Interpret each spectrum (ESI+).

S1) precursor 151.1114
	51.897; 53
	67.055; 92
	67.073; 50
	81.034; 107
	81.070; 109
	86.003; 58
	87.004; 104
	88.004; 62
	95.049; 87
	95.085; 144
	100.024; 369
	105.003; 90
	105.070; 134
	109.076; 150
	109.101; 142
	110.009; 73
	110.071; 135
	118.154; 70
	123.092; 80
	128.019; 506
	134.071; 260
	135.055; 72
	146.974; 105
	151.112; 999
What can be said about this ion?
Losses from the precursor: C2H2O to 109.101, C2H6O to 105.070, C4H8 to 95.049. C10H15O+; most likely C10H14O as [M+H]+. No structure assigned. Elutes at 6.6 min.

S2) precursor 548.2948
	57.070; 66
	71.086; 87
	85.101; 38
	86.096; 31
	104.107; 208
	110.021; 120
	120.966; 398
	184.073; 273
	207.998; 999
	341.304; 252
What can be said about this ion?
Probably LPS 18:0, C24H48NO9P, as [M+Na]+. Elutes at 6.6 min.

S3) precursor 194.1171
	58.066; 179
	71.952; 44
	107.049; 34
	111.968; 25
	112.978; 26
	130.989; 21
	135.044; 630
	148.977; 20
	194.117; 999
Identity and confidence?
Losses from the precursor: C3H9N to 135.044. Main product ions: 135.044 C8H7O2+, 107.049 C7H7O+, 58.066 C3H8N+. Tentatively (4-carboxyphenyl)methyl-trimethylazanium, C[N+](C)(C)Cc1ccc(C(=O)O)cc1 (C11H16NO2, [M]+). Elutes at 6.6 min.
Possible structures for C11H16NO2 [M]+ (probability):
  (4-carboxyphenyl)methyl-trimethylazanium, C[N+](C)(C)Cc1ccc(C(=O)O)cc1, p=57%
  (3-carboxyphenyl)methyl-trimethylazanium, C[N+](C)(C)Cc1cccc(C(=O)O)c1, p=6%
  not listed, p=37%

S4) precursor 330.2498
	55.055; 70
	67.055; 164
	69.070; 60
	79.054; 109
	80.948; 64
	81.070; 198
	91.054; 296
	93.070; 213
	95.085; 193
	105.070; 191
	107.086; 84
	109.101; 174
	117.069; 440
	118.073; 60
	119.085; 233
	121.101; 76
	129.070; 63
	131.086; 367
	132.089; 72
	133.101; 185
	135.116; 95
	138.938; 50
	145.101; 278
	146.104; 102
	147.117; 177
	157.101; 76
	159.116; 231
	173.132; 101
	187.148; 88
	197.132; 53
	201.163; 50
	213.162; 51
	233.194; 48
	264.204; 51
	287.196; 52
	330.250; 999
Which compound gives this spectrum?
Best ion formula, uncertain: C22H33O2+. What was isolated is the M+1 isotope of that ion. Elutes at 6.6 min.

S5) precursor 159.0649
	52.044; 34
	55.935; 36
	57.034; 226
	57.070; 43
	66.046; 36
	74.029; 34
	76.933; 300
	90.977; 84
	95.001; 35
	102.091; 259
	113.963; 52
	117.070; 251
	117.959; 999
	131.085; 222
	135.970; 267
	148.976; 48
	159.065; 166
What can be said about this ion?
Best ion formula, uncertain: C7H11O4+. A better scan would help confirm this. Much of the strong signal is not assigned to this ion. Elutes at 6.6 min.

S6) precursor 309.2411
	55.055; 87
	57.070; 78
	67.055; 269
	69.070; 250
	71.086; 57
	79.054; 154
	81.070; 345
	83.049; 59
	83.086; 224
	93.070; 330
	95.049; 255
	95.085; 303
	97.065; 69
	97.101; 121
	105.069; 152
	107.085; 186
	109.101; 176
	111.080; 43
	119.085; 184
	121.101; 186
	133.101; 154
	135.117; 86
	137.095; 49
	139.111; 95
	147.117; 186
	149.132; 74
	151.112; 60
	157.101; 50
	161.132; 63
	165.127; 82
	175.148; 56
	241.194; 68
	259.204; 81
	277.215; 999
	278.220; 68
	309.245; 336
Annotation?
Losses from the precursor: CH4O to 277.215. Fragment formulas: 277.215 C18H29O2+, 81.070 C6H9+. Probably FA 18:3;O methyl ester, C19H32O3, as [M+H]+. Elutes at 6.7 min.

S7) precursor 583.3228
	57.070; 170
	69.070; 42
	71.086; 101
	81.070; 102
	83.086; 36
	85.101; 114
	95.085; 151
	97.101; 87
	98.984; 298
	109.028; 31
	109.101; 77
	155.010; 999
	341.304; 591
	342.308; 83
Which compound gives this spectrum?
Peaks explained: 341.304 C21H41O3+, 155.010 C3H8O5P+, 98.984 H4O4P+. Probably LPI 18:0, C27H53O12P, as [M+H-H2O]+. Elutes at 6.7 min.

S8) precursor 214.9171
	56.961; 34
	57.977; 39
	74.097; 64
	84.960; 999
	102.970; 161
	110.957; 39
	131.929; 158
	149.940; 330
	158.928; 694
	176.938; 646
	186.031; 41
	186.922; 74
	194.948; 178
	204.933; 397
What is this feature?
Likely inorganic or metal-containing ion. Elutes at 6.7 min.

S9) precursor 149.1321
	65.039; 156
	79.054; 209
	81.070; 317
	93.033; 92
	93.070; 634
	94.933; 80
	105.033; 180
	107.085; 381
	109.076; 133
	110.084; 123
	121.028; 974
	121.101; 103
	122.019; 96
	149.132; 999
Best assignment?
Losses from the precursor: C2H4 to 121.101, C3H6 to 107.085, C4H8 to 93.070, C5H8 to 81.070. Assigned ions: 107.085 C8H11+, 93.070 C7H9+, 81.070 C6H9+. Composition C11H17+; not identified further. Elutes at 6.7 min.

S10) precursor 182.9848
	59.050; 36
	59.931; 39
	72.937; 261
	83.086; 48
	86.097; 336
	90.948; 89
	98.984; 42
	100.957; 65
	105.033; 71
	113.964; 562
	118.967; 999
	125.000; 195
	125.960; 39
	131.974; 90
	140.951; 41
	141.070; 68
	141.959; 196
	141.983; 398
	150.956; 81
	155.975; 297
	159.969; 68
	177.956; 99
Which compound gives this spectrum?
Likely inorganic or metal-containing ion. Elutes at 6.7 min.

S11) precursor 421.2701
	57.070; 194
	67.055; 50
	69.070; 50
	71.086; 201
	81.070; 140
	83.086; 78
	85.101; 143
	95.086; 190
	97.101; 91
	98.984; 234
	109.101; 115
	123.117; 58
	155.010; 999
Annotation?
Best ion formula, uncertain: C23H42KO4+. This ion alone may not settle the call. Elutes at 6.8 min.

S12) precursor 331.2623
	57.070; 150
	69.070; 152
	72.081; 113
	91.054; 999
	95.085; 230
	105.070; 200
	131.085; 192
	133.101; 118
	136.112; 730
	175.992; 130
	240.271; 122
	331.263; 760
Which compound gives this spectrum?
A weak lead: FA 22:5, C22H34O2, [M+H]+. Elutes at 6.8 min.

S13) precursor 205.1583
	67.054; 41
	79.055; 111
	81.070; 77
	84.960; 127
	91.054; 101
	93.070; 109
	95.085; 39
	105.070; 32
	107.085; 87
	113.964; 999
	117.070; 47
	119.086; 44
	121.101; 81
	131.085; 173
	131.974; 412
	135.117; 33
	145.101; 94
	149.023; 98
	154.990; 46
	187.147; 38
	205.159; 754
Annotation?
Composition C14H21O+; not identified further. Much of the strong signal is not assigned to this ion. Elutes at 6.8 min.

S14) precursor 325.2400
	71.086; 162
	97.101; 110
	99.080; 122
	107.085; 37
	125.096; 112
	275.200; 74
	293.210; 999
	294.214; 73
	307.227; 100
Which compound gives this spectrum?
Fragments with one fitting formula: 125.096 C8H13O+, 97.101 C7H13+, 71.086 C5H11+. Elutes at 6.8 min.

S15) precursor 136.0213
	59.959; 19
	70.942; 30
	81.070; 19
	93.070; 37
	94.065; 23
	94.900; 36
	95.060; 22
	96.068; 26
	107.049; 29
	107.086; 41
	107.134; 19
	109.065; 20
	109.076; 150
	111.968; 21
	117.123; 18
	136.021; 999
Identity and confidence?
Likely inorganic or metal-containing ion. A better scan would help confirm this. Elutes at 6.8 min.

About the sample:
Species: Mus musculus
Mass spectrometer: Q Exactive
Preparation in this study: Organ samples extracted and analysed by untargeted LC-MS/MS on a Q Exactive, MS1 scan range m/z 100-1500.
Sex: female
Data set: ABX 3D Mouse Plates 22-28
MassIVE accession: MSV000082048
